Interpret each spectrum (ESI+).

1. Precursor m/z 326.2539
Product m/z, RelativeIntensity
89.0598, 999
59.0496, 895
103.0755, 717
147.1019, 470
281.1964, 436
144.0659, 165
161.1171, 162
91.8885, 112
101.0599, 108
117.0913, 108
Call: Best ion formula, uncertain: C15H36NO6+. Retention time: 2.6 min.
Annotated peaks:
  59.0496: C3H7O+
  89.0598: C4H9O2+
  101.0599: C5H9O2+
  103.0755: C5H11O2+
  117.0913: C6H13O2+
  147.1019: C7H15O3+
  161.1171: C8H17O3+
  281.1964: C13H29O6+ (loss of C2H7N)

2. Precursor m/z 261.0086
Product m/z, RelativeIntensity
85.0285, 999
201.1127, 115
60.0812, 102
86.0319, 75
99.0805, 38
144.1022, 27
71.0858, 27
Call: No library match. No confident formula. Low-mass fragments fit 60.0812 C3H10N+. Retention time: 2.6 min.

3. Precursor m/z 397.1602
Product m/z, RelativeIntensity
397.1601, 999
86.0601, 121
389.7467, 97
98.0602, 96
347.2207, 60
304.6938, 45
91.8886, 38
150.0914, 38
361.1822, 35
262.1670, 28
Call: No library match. No confident formula. Low-mass fragments fit 150.0914 C9H12NO+, 98.0602 C5H8NO+, 86.0601 C4H8NO+. Retention time: 2.7 min.

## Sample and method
Organism or sample type: Homo sapiens
Acquired on: Q Exactive
Study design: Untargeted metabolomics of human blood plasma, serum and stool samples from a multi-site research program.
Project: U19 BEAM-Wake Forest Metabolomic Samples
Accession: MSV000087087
